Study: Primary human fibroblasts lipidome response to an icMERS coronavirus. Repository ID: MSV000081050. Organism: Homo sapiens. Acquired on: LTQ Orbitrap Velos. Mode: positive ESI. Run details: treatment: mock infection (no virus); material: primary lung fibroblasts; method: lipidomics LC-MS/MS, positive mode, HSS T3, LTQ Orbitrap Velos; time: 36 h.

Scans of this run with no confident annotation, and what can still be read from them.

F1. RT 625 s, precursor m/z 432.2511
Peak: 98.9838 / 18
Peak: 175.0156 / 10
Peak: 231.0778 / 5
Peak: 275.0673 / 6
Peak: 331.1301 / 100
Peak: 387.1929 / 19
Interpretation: Ranked ion formulas (unconfirmed): C21H39NO6P+ (score 0.49, explains 81%). Losses from the precursor: C2H7N to 387.1929.

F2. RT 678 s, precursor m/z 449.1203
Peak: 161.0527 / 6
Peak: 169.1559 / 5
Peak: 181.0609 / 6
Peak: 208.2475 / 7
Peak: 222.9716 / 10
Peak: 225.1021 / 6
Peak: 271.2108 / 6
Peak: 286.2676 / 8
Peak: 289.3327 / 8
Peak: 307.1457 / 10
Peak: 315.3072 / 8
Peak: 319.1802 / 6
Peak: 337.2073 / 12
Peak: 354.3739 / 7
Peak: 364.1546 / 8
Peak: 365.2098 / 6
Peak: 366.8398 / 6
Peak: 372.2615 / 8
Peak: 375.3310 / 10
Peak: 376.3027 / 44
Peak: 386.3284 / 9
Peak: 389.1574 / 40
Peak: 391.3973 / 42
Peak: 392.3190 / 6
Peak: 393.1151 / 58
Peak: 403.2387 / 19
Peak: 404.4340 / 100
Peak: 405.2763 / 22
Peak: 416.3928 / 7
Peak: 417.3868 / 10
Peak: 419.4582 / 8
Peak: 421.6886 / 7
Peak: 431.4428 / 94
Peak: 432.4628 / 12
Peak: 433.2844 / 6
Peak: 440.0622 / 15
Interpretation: Tentative composition C23H22NaO8+.

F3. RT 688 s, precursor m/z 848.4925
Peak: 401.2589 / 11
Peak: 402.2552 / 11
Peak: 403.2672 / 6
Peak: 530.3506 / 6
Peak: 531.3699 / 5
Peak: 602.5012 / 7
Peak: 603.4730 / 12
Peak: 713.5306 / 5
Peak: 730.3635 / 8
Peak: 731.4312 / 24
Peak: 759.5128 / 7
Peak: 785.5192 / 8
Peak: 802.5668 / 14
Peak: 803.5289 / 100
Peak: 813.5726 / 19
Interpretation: Tentative composition C42H72NO16+. What was isolated is the M+2 isotope of that ion.

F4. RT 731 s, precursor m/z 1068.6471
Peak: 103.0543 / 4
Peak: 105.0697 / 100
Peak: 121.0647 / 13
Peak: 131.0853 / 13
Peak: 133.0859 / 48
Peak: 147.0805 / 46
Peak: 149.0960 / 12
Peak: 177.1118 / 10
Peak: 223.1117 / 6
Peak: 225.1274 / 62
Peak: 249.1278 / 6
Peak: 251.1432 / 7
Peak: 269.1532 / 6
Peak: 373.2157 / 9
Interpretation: Fragments with one fitting formula: 149.0960 C10H13O+, 133.0859 C6H13O3+, 131.0853 C10H11+, 121.0647 C8H9O+, 105.0697 C8H9+. Possible markers: 133.0859 (polyethylene glycol unit).

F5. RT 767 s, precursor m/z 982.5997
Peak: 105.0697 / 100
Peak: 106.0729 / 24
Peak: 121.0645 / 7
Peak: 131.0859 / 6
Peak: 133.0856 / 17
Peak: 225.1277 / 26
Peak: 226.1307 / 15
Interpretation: Fragments with one fitting formula: 133.0856 C6H13O3+, 131.0859 C10H11+, 121.0645 C8H9O+, 105.0697 C8H9+. Possible markers: 133.0856 (polyethylene glycol unit).

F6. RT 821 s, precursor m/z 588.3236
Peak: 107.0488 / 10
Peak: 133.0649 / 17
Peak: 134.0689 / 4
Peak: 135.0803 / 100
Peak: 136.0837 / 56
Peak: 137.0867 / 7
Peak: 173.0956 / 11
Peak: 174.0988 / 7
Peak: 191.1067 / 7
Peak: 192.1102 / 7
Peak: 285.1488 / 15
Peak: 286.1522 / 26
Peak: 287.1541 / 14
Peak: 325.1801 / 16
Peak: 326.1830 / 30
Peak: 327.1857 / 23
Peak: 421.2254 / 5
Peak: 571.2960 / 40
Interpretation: Tentative composition C36H44NO6+. What was isolated is the M+2 isotope of that ion.

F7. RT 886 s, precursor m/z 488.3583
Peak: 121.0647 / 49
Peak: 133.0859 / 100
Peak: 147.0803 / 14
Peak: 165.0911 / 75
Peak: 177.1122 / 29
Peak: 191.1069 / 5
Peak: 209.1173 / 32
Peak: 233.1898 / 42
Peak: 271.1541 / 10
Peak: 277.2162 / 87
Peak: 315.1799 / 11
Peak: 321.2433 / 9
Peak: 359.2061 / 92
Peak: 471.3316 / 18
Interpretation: Likely CC(C)(C)CC(C)(C)c1ccc(OCCOCCOCCOCCOCCOCCO)cc1 (C26H46O7, [M+NH4]+). Likely class: Benzene and substituted derivatives. Estimated probability 0.73.
Candidates for C26H46O7 [M+NH4]+, with the chance of each: 0.73 CC(C)(C)CC(C)(C)c1ccc(OCCOCCOCCOCCOCCOCCO)cc1 | 0.27 something else
Peaks: m/z 121.0647 C8H9O+ | m/z 147.0803 C10H11O+ | m/z 165.0911 C10H13O2+ | m/z 191.1069 C12H15O2+ | m/z 209.1173 C12H17O3+ | m/z 233.1898 C16H25O+ | m/z 271.1541 C14H23O5+ | m/z 315.1799 C16H27O6+ | m/z 359.2061 C18H31O7+ | m/z 471.3316 C26H47O7+ (loss of NH3)

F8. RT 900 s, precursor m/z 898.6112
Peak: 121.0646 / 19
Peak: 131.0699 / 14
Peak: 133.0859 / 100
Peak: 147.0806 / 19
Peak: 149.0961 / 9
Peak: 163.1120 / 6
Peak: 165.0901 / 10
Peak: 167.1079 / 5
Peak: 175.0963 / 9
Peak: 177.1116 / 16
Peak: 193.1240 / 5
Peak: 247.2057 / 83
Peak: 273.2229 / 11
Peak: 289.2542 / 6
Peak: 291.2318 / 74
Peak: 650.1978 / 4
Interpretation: [M+NH4]+ of C45H84O16; a weak lead is CCCCCCCCCc1ccc(OCCOCCOCCOCCOCCOCCOCCOCCOCCOCCOCCOCCOCCOCCOCCO)cc1 or something close to it. Estimated probability 0.51.
Candidates for C45H84O16 [M+NH4]+, with the chance of each: 0.25 CCCCCCCCCc1ccc(OCCOCCOCCOCCOCCOCCOCCOCCOCCOCCOCCOCCOCCOCCOCCO)cc1 | 0.04 CCCCCC(C)(CC)c1ccc(OCCOCCOCCOCCOCCOCCOCCOCCOCCOCCOCCOCCOCCOCCOCCO)cc1 | 0.71 something else
Peaks: m/z 121.0646 C8H9O+ | m/z 131.0699 C6H11O3+ | m/z 133.0859 C6H13O3+ | m/z 147.0806 C10H11O+ | m/z 149.0961 C10H13O+ | m/z 163.1120 C11H15O+ | m/z 165.0901 C10H13O2+ | m/z 175.0963 C8H15O4+ | m/z 177.1116 C8H17O4+ | m/z 247.2057 C17H27O+ | m/z 291.2318 C19H31O2+

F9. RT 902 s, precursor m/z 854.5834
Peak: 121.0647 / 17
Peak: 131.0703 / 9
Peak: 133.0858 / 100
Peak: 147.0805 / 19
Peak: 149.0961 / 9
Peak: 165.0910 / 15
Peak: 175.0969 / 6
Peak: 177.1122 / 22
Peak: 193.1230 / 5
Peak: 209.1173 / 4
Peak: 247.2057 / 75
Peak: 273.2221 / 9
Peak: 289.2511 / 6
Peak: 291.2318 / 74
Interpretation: [M+NH4]+ of C43H80O15; a weak lead is CCCCCCCCCc1ccc(OCCOCCOCCOCCOCCOCCOCCOCCOCCOCCOCCOCCOCCOCCO)cc1 or something close to it. Likely class: Phenol ethers. Estimated probability 0.51.
Candidates for C43H80O15 [M+NH4]+, with the chance of each: 0.23 CCCCCCCCCc1ccc(OCCOCCOCCOCCOCCOCCOCCOCCOCCOCCOCCOCCOCCOCCO)cc1 | 0.04 CCC(C)CCC(CC)c1ccc(OCCOCCOCCOCCOCCOCCOCCOCCOCCOCCOCCOCCOCCOCCO)cc1 | 0.03 CCCCCCC(C)(C)c1ccc(OCCOCCOCCOCCOCCOCCOCCOCCOCCOCCOCCOCCOCCOCCO)cc1 | 0.70 something else
Peaks: m/z 121.0647 C8H9O+ | m/z 131.0703 C6H11O3+ | m/z 133.0858 C6H13O3+ | m/z 147.0805 C10H11O+ | m/z 149.0961 C10H13O+ | m/z 165.0910 C10H13O2+ | m/z 175.0969 C8H15O4+ | m/z 177.1122 C8H17O4+ | m/z 193.1230 C12H17O2+ | m/z 209.1173 C12H17O3+ | m/z 247.2057 C17H27O+ | m/z 273.2221 C19H29O+ | m/z 291.2318 C19H31O2+

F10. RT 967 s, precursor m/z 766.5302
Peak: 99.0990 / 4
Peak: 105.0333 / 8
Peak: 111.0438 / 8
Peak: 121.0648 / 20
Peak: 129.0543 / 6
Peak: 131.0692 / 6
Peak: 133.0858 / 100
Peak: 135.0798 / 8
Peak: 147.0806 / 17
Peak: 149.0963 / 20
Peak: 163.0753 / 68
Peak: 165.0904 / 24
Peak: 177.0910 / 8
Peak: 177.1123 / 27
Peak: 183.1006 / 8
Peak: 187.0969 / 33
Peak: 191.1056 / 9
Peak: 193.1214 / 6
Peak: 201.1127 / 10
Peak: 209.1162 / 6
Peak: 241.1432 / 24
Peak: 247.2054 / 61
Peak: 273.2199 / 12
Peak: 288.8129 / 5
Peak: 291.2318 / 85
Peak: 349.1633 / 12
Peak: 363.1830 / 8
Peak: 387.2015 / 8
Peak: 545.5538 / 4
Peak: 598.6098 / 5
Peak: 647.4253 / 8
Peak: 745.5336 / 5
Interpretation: [M+NH4]+ of C39H72O13; a weak lead is CCCCCCCCCc1ccc(OCCOCCOCCOCCOCCOCCOCCOCCOCCOCCOCCOCCO)cc1 or something close to it. Estimated probability 0.52.
Candidates for C39H72O13 [M+NH4]+, with the chance of each: 0.36 CCCCCCCCCc1ccc(OCCOCCOCCOCCOCCOCCOCCOCCOCCOCCOCCOCCO)cc1 | 0.04 CCC(C)CCC(CC)c1ccc(OCCOCCOCCOCCOCCOCCOCCOCCOCCOCCOCCOCCO)cc1 | 0.03 CCCCCCC(C)(C)c1ccc(OCCOCCOCCOCCOCCOCCOCCOCCOCCOCCOCCOCCO)cc1 | 0.57 something else
Peaks: m/z 105.0333 C7H5O+ | m/z 111.0438 C6H7O2+ | m/z 121.0648 C8H9O+ | m/z 129.0543 C6H9O3+ | m/z 133.0858 C6H13O3+ | m/z 135.0798 C9H11O+ | m/z 147.0806 C10H11O+ | m/z 149.0963 C10H13O+ | m/z 163.0753 C10H11O2+ | m/z 165.0904 C10H13O2+ | m/z 177.0910 C11H13O2+ | m/z 177.1123 C8H17O4+ | m/z 183.1006 C10H15O3+ | m/z 187.0969 C9H15O4+ | m/z 193.1214 C12H17O2+ | m/z 201.1127 C10H17O4+ | m/z 209.1162 C12H17O3+ | m/z 241.1432 C13H21O4+ | m/z 247.2054 C17H27O+ | m/z 291.2318 C19H31O2+ | m/z 349.1633 C19H25O6+ | m/z 387.2015 C19H31O8+

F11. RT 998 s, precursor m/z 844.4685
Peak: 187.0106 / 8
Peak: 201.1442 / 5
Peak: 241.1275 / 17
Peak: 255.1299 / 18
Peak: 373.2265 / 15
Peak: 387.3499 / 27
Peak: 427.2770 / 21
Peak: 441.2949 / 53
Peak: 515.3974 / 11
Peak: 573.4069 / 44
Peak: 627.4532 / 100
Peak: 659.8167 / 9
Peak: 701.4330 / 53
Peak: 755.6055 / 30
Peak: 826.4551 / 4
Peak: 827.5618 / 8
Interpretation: Tentative composition C42H70NO16+.

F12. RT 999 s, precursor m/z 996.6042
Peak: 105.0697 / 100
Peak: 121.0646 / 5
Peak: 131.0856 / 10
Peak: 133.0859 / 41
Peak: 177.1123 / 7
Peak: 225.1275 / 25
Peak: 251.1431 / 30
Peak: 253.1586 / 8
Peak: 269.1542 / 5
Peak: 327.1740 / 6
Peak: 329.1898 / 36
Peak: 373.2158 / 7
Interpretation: Fragments with one fitting formula: 133.0859 C6H13O3+, 131.0856 C10H11+, 105.0697 C8H9+. Possible markers: 133.0859 (polyethylene glycol unit).

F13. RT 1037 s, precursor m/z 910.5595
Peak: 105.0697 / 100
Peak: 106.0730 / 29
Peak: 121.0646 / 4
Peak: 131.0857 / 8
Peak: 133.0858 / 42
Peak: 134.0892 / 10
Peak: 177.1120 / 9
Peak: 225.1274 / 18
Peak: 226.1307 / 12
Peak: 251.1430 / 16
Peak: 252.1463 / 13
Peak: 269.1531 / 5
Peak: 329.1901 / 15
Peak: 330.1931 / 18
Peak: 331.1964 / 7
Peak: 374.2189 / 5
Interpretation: Fragments with one fitting formula: 133.0858 C6H13O3+, 131.0857 C10H11+, 105.0697 C8H9+. Possible markers: 133.0858 (polyethylene glycol unit).

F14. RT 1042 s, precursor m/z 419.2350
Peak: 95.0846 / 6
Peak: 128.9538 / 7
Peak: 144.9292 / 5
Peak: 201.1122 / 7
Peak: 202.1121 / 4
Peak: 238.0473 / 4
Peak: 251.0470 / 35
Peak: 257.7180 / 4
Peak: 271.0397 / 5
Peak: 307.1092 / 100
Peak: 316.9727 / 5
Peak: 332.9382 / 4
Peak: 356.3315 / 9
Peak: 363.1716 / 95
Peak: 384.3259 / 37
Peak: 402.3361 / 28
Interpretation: Tentative composition C24H36O4P+. A better scan would help confirm this. Estimated probability 0.67.
Candidates for C24H35O4P [M+H]+, with the chance of each: 0.14 CC(C)(C)c1ccc(OP(=O)(O)Oc2ccccc2C(C)(C)C)c(C(C)(C)C)c1 | 0.03 CC(C)(C)c1ccc(OP(=O)(O)Oc2ccc(C(C)(C)C)cc2C(C)(C)C)cc1 (in silico) | 0.83 something else
Peaks: m/z 95.0846 C7H11+ | m/z 251.0470 C12H12O4P+ | m/z 307.1092 C16H20O4P+ | m/z 363.1716 C20H28O4P+ (loss of C4H8)

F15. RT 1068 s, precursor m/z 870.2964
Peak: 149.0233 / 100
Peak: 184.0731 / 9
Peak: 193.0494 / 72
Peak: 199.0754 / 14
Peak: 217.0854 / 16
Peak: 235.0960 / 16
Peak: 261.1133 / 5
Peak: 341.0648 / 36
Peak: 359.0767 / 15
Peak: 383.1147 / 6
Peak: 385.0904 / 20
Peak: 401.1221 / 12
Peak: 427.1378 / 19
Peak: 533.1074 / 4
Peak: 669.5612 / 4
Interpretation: Tentative composition C46H48NO16+. Estimated probability 0.66.
Peaks: m/z 149.0233 C8H5O3+ | m/z 193.0494 C10H9O4+ | m/z 199.0754 C13H11O2+ | m/z 217.0854 C13H13O3+ | m/z 235.0960 C13H15O4+ | m/z 341.0648 C18H13O7+ | m/z 359.0767 C18H15O8+ | m/z 385.0904 C20H17O8+ | m/z 401.1221 C21H21O8+ | m/z 427.1378 C23H23O8+ | m/z 533.1074 C28H21O11+
